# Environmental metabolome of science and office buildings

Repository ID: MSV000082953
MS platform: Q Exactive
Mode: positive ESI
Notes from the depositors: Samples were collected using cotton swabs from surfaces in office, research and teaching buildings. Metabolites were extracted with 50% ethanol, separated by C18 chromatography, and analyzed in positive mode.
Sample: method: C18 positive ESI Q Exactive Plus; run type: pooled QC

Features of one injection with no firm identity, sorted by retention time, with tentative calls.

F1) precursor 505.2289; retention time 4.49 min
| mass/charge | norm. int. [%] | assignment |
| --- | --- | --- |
| 59.050 | 9 | C3H7O+ |
| 69.070 | 7 | C5H9+ |
| 83.049 | 10 | C5H7O+ |
| 83.085 | 23 | C6H11+ |
| 89.060 | 13 | C4H9O2+ |
| 99.044 | 7 | C5H7O2+ |
| 101.060 | 19 | C5H9O2+ |
| 111.044 | 28 | C6H7O2+ |
| 111.080 | 19 | C7H11O+ |
| 125.096 | 11 | C8H13O+ |
| 129.054 | 17 | C6H9O3+ |
| 133.086 | 7 | C6H13O3+ |
| 137.060 | 17 | C8H9O2+ |
| 139.076 | 7 | C8H11O2+ |
| 147.065 | 10 | C6H11O4+ |
| 157.085 | 14 | C8H13O3+ |
| 175.097 | 38 | C8H15O4+ |
| 185.081 | 53 | C9H13O4+ |
| 203.091 | 23 | C9H15O5+ |
| 213.112 | 100 | C11H17O4+ |
| 231.122 | 24 | C11H19O5+ |
| 309.148 | 9 | C20H21O3+ |
| 323.147 | 7 |  |
| 331.138 | 18 | C15H23O8+ |
| 341.159 | 31 | C17H25O7+ |
| 349.162 | 8 |  |
| 359.170 | 68 | C17H27O8+ |
| 373.188 | 9 |  |
Result: Ion formula probably C23H37O12+.

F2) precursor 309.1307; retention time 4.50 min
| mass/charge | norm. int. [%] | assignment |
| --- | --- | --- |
| 59.049 | 3 | C3H7O+ |
| 71.049 | 5 | C4H7O+ |
| 81.070 | 3 | C6H9+ |
| 83.049 | 3 | C5H7O+ |
| 85.065 | 3 | C5H9O+ |
| 93.070 | 2 | C7H9+ |
| 95.086 | 2 | C7H11+ |
| 99.044 | 14 | C5H7O2+ |
| 99.081 | 3 | C6H11O+ |
| 107.085 | 3 | C8H11+ |
| 109.065 | 6 | C7H9O+ |
| 119.086 | 3 | C9H11+ |
| 121.101 | 2 | C9H13+ |
| 123.080 | 4 | C8H11O+ |
| 125.096 | 2 | C8H13O+ |
| 127.112 | 7 | C8H15O+ |
| 135.080 | 2 | C9H11O+ |
| 137.096 | 3 | C9H13O+ |
| 155.106 | 4 | C9H15O2+ |
| 163.112 | 4 | C11H15O+ |
| 168.069 | 3 |  |
| 187.112 | 3 | C13H15O+ |
| 193.122 | 3 | C12H17O2+ |
| 205.122 | 18 | C13H17O2+ |
| 223.133 | 18 | C13H19O3+ |
| 273.184 | 5 |  |
| 291.195 | 16 |  |
| 309.130 | 100 | precursor |
Result: Ion formula probably C14H22NaO6+. This ion alone may not settle the call.

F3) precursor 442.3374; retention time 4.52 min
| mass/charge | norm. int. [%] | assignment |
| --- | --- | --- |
| 57.034 | 8 | C3H5O+ |
| 59.049 | 100 | C3H7O+ |
| 60.053 | 2 |  |
| 89.060 | 1 |  |
| 95.085 | 1 |  |
| 99.080 | 3 |  |
| 101.096 | 2 |  |
| 109.101 | 1 |  |
| 115.075 | 4 | C6H11O2+ |
| 117.091 | 44 | C6H13O2+ |
| 118.094 | 2 |  |
| 125.096 | 2 |  |
| 154.122 | 2 |  |
| 175.133 | 20 | C9H19O3+ |
| 176.136 | 2 |  |
| 197.078 | 2 |  |
| 198.081 | 1 |  |
| 211.094 | 1 |  |
| 233.174 | 7 | C12H25O4+ |
| 251.185 | 2 |  |
| 267.119 | 1 |  |
| 268.124 | 2 |  |
| 291.216 | 1 |  |
| 369.148 | 2 |  |
| 400.272 | 1 |  |
| 425.311 | 7 | C21H45O8+ |
| 426.313 | 1 |  |
Result: [M+NH4]+ of C21H44O8, probably PPG (7), CC(O)COC(C)COC(C)COC(C)COC(C)COC(C)COC(C)CO. Class: Organooxygen compounds.
Possible structures for C21H44O8 [M+NH4]+ (probability): PPG (7), CC(O)COC(C)COC(C)COC(C)COC(C)COC(C)COC(C)CO, p=85% | CC(O)COCC(C)OCC(C)OCC(C)OCC(C)OCC(C)OCC(C)O, p=3% | something else, p=12%

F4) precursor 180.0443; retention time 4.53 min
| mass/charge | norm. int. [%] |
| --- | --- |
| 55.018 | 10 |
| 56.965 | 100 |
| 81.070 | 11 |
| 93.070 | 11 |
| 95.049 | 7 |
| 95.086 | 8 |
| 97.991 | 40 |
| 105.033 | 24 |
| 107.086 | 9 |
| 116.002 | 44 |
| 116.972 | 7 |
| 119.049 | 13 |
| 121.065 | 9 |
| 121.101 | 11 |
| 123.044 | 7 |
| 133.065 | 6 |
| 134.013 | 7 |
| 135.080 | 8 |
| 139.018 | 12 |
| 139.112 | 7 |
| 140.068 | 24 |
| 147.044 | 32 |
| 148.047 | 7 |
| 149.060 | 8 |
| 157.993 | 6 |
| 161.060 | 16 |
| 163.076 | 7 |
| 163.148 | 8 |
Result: Likely calcium adduct ion: CaC6H10N3O+. This scan alone may not settle the call.

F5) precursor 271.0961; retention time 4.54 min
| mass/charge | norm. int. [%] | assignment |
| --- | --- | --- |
| 55.055 | 10 | C4H7+ |
| 67.054 | 8 | C5H7+ |
| 69.070 | 17 | C5H9+ |
| 81.070 | 18 | C6H9+ |
| 83.085 | 15 |  |
| 87.044 | 33 | C4H7O2+ |
| 91.054 | 9 | C7H7+ |
| 93.070 | 10 | C7H9+ |
| 95.085 | 14 |  |
| 97.065 | 8 | C6H9O+ |
| 97.101 | 13 |  |
| 115.039 | 26 | C5H7O3+ |
| 119.049 | 7 | C8H7O+ |
| 121.101 | 17 |  |
| 125.096 | 8 |  |
| 139.112 | 37 |  |
| 153.070 | 7 | C12H9+ |
| 165.070 | 26 | C13H9+ |
| 183.080 | 33 | C13H11O+ |
| 193.064 | 12 | C14H9O+ |
| 211.075 | 34 | C14H11O2+ |
| 221.060 | 14 | C15H9O2+ |
| 229.091 | 17 |  |
| 231.053 | 10 |  |
| 238.096 | 8 |  |
| 239.071 | 9 | C15H11O3+ |
| 245.069 | 10 |  |
| 271.096 | 100 | precursor |
Result: Ion formula C16H15O4+; adduct and structure open.

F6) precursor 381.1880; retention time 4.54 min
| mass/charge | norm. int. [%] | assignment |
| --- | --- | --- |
| 59.049 | 5 | C3H7O+ |
| 71.049 | 4 | C4H7O+ |
| 81.070 | 5 | C6H9+ |
| 85.065 | 4 | C5H9O+ |
| 93.070 | 6 | C7H9+ |
| 95.049 | 5 | C6H7O+ |
| 95.086 | 6 | C7H11+ |
| 99.044 | 10 | C5H7O2+ |
| 101.060 | 7 | C5H9O2+ |
| 105.070 | 3 | C8H9+ |
| 107.085 | 5 | C8H11+ |
| 109.065 | 4 | C7H9O+ |
| 109.101 | 5 | C8H13+ |
| 111.080 | 5 | C7H11O+ |
| 119.085 | 4 | C9H11+ |
| 121.101 | 5 | C9H13+ |
| 123.042 | 33 | C5H8NaO2+ |
| 123.080 | 5 | C8H11O+ |
| 125.096 | 6 | C8H13O+ |
| 127.112 | 5 | C8H15O+ |
| 133.101 | 5 | C10H13+ |
| 149.096 | 5 | C10H13O+ |
| 151.111 | 4 | C10H15O+ |
| 155.106 | 3 | C9H15O2+ |
| 193.084 | 4 |  |
| 265.141 | 5 | C13H22NaO4+ |
| 363.216 | 6 |  |
| 381.188 | 100 | precursor |
Result: Ion formula probably C18H30NaO7+. This ion alone may not settle the call.

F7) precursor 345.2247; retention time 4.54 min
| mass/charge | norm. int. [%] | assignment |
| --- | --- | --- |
| 55.055 | 4 | C4H7+ |
| 61.040 | 5 |  |
| 81.070 | 5 | C6H9+ |
| 83.049 | 4 | C5H7O+ |
| 83.085 | 4 | C6H11+ |
| 93.070 | 4 | C7H9+ |
| 95.085 | 5 | C7H11+ |
| 99.044 | 4 | C5H7O2+ |
| 101.060 | 7 | C5H9O2+ |
| 111.044 | 15 | C6H7O2+ |
| 121.101 | 4 | C9H13+ |
| 128.070 | 8 |  |
| 129.055 | 8 | C6H9O3+ |
| 137.060 | 7 | C8H9O2+ |
| 139.112 | 8 | C9H15O+ |
| 147.065 | 4 | C6H11O4+ |
| 155.070 | 31 | C8H11O3+ |
| 156.139 | 5 |  |
| 173.081 | 25 | C8H13O4+ |
| 191.070 | 7 |  |
| 217.107 | 11 |  |
| 223.132 | 6 |  |
| 284.185 | 5 |  |
| 291.195 | 4 |  |
| 309.205 | 6 |  |
| 313.106 | 11 |  |
| 327.191 | 8 |  |
| 345.225 | 100 | precursor |
Result: Ion C16H34NaO6+, likely [M+Na]+ of C16H34O6; structure open. This ion alone may not settle the call.

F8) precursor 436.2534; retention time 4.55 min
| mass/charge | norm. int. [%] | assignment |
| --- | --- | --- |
| 55.054 | 7 | C4H7+ |
| 83.085 | 27 | C6H11+ |
| 97.101 | 18 | C7H13+ |
| 107.085 | 6 | C8H11+ |
| 111.044 | 6 | C6H7O2+ |
| 111.080 | 21 | C7H11O+ |
| 125.096 | 39 | C8H13O+ |
| 129.054 | 11 | C6H9O3+ |
| 147.065 | 9 | C6H11O4+ |
| 157.086 | 15 | C8H13O3+ |
| 171.101 | 8 | C9H15O3+ |
| 175.096 | 50 | C8H15O4+ |
| 189.112 | 51 | C9H17O4+ |
| 201.112 | 16 | C10H17O4+ |
| 213.112 | 68 | C11H17O4+ |
| 227.128 | 81 | C12H19O4+ |
| 228.131 | 7 |  |
| 231.122 | 99 | C11H19O5+ |
| 232.126 | 7 |  |
| 245.138 | 100 | C12H21O5+ |
| 246.141 | 9 |  |
| 251.125 | 6 |  |
| 319.152 | 8 |  |
| 335.183 | 7 |  |
| 377.232 | 7 |  |
| 383.206 | 25 | C20H31O7+ |
| 401.217 | 75 | C20H33O8+ |
| 402.219 | 11 |  |
Result: Ion formula probably C20H38NO9+.

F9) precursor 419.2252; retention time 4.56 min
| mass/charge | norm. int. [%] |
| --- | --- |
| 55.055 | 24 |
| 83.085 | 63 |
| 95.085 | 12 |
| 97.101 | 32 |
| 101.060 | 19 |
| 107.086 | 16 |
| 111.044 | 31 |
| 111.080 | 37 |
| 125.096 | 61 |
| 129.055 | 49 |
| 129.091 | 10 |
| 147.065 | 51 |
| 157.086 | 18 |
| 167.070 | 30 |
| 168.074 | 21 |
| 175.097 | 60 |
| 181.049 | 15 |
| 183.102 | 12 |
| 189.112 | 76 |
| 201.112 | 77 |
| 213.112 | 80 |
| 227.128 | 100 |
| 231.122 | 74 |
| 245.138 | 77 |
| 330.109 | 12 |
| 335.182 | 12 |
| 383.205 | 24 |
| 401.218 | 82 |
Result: Likely magnesium adduct ion: MgC17H36N4O4Cl+.

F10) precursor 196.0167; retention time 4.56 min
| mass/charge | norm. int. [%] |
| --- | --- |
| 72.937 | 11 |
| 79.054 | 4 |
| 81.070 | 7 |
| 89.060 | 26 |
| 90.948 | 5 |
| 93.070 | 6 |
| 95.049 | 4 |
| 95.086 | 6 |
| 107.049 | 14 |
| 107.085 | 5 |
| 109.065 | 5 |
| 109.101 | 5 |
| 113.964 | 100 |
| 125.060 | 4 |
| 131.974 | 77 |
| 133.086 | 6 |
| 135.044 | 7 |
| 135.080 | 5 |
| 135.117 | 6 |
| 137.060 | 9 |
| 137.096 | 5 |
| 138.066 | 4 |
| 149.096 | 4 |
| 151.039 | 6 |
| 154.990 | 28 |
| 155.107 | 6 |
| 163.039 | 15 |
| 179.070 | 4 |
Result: Likely iron adduct ion: FeC6H10N3O+.

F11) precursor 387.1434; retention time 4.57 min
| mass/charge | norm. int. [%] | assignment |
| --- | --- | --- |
| 55.055 | 35 | C4H7+ |
| 67.054 | 17 | C5H7+ |
| 69.070 | 13 | C5H9+ |
| 79.054 | 24 | C6H7+ |
| 81.070 | 24 | C6H9+ |
| 83.086 | 31 | C6H11+ |
| 89.060 | 16 | C4H9O2+ |
| 93.070 | 14 | C7H9+ |
| 97.101 | 79 | C7H13+ |
| 99.044 | 20 | C5H7O2+ |
| 107.086 | 36 | C8H11+ |
| 125.096 | 100 | C8H13O+ |
| 137.060 | 56 | C8H9O2+ |
| 143.106 | 12 | C8H15O2+ |
| 167.070 | 66 | C9H11O3+ |
| 181.050 | 21 | C9H9O4+ |
| 189.112 | 57 | C9H17O4+ |
| 191.071 | 18 | C11H11O3+ |
| 203.070 | 14 | C12H11O3+ |
| 284.258 | 16 |  |
| 305.081 | 25 | C19H13O4+ |
| 319.096 | 22 | C20H15O4+ |
| 337.107 | 48 | C20H17O5+ |
| 339.121 | 13 |  |
| 351.124 | 19 |  |
| 351.216 | 33 |  |
| 357.132 | 15 | C20H21O6+ |
| 369.132 | 18 | C21H21O6+ |
Result: Ion formula C21H23O7+; adduct and structure open. This scan alone may not settle the call.

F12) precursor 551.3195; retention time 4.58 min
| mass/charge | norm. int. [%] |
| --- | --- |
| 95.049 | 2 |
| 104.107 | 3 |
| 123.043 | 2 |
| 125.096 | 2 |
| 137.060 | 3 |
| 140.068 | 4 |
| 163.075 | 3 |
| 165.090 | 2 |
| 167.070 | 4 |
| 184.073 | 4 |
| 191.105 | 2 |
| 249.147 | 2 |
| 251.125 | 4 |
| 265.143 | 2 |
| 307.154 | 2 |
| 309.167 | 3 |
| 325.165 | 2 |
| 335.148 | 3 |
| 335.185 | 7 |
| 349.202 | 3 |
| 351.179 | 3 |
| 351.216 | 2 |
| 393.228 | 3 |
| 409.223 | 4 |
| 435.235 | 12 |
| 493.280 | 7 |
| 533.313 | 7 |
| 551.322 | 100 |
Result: Small ions: 125.096 C8H13O+, 104.107 C5H14NO+, 95.049 C6H7O+. Often a marker: 104.107 (choline); isomers are possible.

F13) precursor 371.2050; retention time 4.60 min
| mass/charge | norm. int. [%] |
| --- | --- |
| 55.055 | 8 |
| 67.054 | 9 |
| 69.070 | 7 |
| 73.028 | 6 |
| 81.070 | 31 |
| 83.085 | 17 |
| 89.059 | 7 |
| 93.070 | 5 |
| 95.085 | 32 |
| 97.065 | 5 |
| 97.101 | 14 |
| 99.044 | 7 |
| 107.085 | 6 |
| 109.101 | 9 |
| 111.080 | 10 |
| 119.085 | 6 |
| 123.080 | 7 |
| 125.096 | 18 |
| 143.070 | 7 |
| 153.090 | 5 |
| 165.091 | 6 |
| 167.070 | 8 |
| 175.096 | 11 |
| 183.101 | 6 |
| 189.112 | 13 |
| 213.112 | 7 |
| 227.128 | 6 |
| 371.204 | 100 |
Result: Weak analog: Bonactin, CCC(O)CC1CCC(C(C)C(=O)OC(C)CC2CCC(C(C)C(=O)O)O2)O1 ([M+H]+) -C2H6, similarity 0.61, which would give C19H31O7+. Candidate ion formulas, none certain: C19H31O7+ (score 0.42, explains 100%). Small ions: 165.091 C10H13O2+, 143.070 C7H11O3+, 125.096 C8H13O+, 123.080 C8H11O+, 119.085 C9H11+, 111.080 C7H11O+, 109.101 C8H13+, 107.085 C8H11+, 99.044 C5H7O2+, 97.101 C7H13+, 97.065 C6H9O+, 95.085 C7H11+, 93.070 C7H9+, 89.059 C4H9O2+, 83.085 C6H11+, 81.070 C6H9+, 73.028 C3H5O2+, 69.070 C5H9+, 67.054 C5H7+, 55.055 C4H7+. Often a marker: 89.059 (polyethylene glycol unit); isomers are possible.

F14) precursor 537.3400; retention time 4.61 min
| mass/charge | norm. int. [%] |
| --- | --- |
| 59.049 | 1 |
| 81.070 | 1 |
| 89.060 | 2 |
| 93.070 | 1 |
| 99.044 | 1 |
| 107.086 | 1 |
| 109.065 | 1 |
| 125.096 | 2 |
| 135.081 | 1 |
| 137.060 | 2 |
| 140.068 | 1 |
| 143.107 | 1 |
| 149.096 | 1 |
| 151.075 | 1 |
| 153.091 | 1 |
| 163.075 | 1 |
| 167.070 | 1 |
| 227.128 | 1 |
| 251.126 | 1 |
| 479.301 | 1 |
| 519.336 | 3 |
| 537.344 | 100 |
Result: Small ions: 151.075 C9H11O2+, 149.096 C10H13O+, 143.107 C8H15O2+, 137.060 C8H9O2+, 135.081 C9H11O+, 125.096 C8H13O+, 109.065 C7H9O+, 107.086 C8H11+, 99.044 C5H7O2+, 93.070 C7H9+, 89.060 C4H9O2+, 81.070 C6H9+, 59.049 C3H7O+. Often a marker: 89.060 (polyethylene glycol unit); isomers are possible.

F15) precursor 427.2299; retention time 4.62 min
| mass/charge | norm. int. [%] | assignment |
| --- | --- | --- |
| 55.055 | 1 | C4H7+ |
| 59.049 | 9 | C3H7O+ |
| 67.054 | 1 | C5H7+ |
| 71.049 | 1 | C4H7O+ |
| 81.070 | 1 | C6H9+ |
| 83.085 | 1 | C6H11+ |
| 89.060 | 2 | C4H9O2+ |
| 93.070 | 1 | C7H9+ |
| 97.101 | 3 | C7H13+ |
| 99.044 | 1 | C5H7O2+ |
| 101.096 | 1 | C6H13O+ |
| 107.085 | 2 | C8H11+ |
| 109.101 | 1 | C8H13+ |
| 111.080 | 1 | C7H11O+ |
| 125.096 | 3 | C8H13O+ |
| 135.080 | 1 | C9H11O+ |
| 143.107 | 1 | C8H15O2+ |
| 145.122 | 2 | C8H17O2+ |
| 183.100 | 2 | C8H16NaO3+ |
| 189.112 | 1 | C9H17O4+ |
| 211.094 | 16 | C9H16NaO4+ |
| 212.097 | 1 |  |
| 217.143 | 5 | C11H21O4+ |
| 239.125 | 4 | C11H20NaO4+ |
| 245.138 | 1 | C12H21O5+ |
| 267.069 | 1 |  |
| 267.120 | 6 | C12H20NaO5+ |
| 427.230 | 100 | precursor |
Result: Ion formula probably C20H36NaO8+.

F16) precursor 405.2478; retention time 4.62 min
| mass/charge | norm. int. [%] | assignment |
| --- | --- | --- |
| 55.055 | 20 | C4H7+ |
| 57.034 | 6 | C3H5O+ |
| 67.054 | 11 | C5H7+ |
| 69.034 | 6 | C4H5O+ |
| 69.070 | 6 | C5H9+ |
| 79.054 | 12 | C6H7+ |
| 81.070 | 12 | C6H9+ |
| 83.085 | 21 | C6H11+ |
| 97.101 | 66 | C7H13+ |
| 107.085 | 23 | C8H11+ |
| 118.050 | 19 |  |
| 125.096 | 100 | C8H13O+ |
| 135.080 | 7 | C9H11O+ |
| 137.060 | 7 | C8H9O2+ |
| 143.107 | 14 | C8H15O2+ |
| 153.091 | 13 | C9H13O2+ |
| 171.101 | 16 | C9H15O3+ |
| 189.112 | 97 | C9H17O4+ |
| 190.116 | 6 |  |
| 217.143 | 81 | C11H21O4+ |
| 218.147 | 6 |  |
| 227.128 | 40 | C12H19O4+ |
| 245.138 | 83 | C12H21O5+ |
| 246.142 | 7 |  |
| 369.227 | 24 | C20H33O6+ |
| 371.206 | 10 | C19H31O7+ |
| 387.238 | 70 | C20H35O7+ |
| 388.242 | 10 |  |
Result: Ion formula probably C20H37O8+.

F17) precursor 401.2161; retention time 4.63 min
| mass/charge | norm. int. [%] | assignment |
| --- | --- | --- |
| 55.055 | 26 | C4H7+ |
| 67.054 | 9 | C5H7+ |
| 69.034 | 7 | C4H5O+ |
| 69.070 | 16 | C5H9+ |
| 81.070 | 8 | C6H9+ |
| 83.085 | 100 | C6H11+ |
| 93.070 | 8 | C7H9+ |
| 95.085 | 6 | C7H11+ |
| 97.101 | 56 | C7H13+ |
| 107.085 | 16 | C8H11+ |
| 111.080 | 49 | C7H11O+ |
| 125.096 | 69 | C8H13O+ |
| 129.091 | 10 | C7H13O2+ |
| 135.080 | 7 | C9H11O+ |
| 139.075 | 8 | C8H11O2+ |
| 143.106 | 6 | C8H15O2+ |
| 153.091 | 6 | C9H13O2+ |
| 157.086 | 17 | C8H13O3+ |
| 167.070 | 11 | C9H11O3+ |
| 171.102 | 8 | C9H15O3+ |
| 175.096 | 63 | C8H15O4+ |
| 189.112 | 57 | C9H17O4+ |
| 213.112 | 32 | C11H17O4+ |
| 227.128 | 36 | C12H19O4+ |
| 330.109 | 9 |  |
| 383.149 | 6 |  |
| 383.206 | 13 | C20H31O7+ |
| 401.217 | 98 | precursor |
Result: Ion formula probably C20H33O8+.

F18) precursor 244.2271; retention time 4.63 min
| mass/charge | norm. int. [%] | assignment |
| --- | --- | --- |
| 55.054 | 1 | C4H7+ |
| 57.070 | 4 | C4H9+ |
| 58.065 | 9 | C3H8N+ |
| 67.054 | 1 | C5H7+ |
| 69.070 | 1 | C5H9+ |
| 71.086 | 2 | C5H11+ |
| 81.070 | 2 | C6H9+ |
| 83.085 | 2 | C6H11+ |
| 85.101 | 2 | C6H13+ |
| 93.070 | 1 | C7H9+ |
| 95.085 | 1 | C7H11+ |
| 97.101 | 5 | C7H13+ |
| 100.076 | 1 | C5H10NO+ |
| 104.071 | 18 | C4H10NO2+ |
| 107.085 | 2 | C8H11+ |
| 109.101 | 1 | C8H13+ |
| 125.096 | 5 | C8H13O+ |
| 163.148 | 2 | C12H19+ |
| 173.132 | 1 |  |
| 180.175 | 3 | C12H22N+ |
| 181.159 | 1 | C12H21O+ |
| 185.154 | 1 | C11H21O2+ |
| 189.112 | 5 |  |
| 198.185 | 1 | C12H24NO+ |
| 226.180 | 16 |  |
| 226.213 | 2 |  |
| 227.183 | 1 |  |
| 244.227 | 100 | precursor |
Result: Ion C14H30NO2+, likely [M+H]+ of C14H29NO2; structure open.

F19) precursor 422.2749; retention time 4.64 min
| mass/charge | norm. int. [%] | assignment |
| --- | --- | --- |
| 55.055 | 8 | C4H7+ |
| 59.050 | 4 | C3H7O+ |
| 67.054 | 5 | C5H7+ |
| 79.054 | 6 | C6H7+ |
| 81.070 | 6 | C6H9+ |
| 83.085 | 10 | C6H11+ |
| 95.049 | 4 |  |
| 95.085 | 4 | C7H11+ |
| 97.101 | 33 | C7H13+ |
| 99.044 | 4 |  |
| 107.085 | 13 | C8H11+ |
| 109.101 | 3 |  |
| 123.042 | 10 |  |
| 123.081 | 4 |  |
| 125.096 | 53 | C8H13O+ |
| 135.081 | 5 | C9H11O+ |
| 143.107 | 9 | C8H15O2+ |
| 153.091 | 7 | C9H13O2+ |
| 171.101 | 8 | C9H15O3+ |
| 189.112 | 54 | C9H17O4+ |
| 199.133 | 5 | C11H19O3+ |
| 217.143 | 41 | C11H21O4+ |
| 227.127 | 29 | C12H19O4+ |
| 245.138 | 38 | C12H21O5+ |
| 246.142 | 4 |  |
| 369.227 | 24 | C20H33O6+ |
| 387.238 | 100 | C20H35O7+ |
| 388.241 | 13 |  |
Result: Ion formula probably C20H40NO8+.
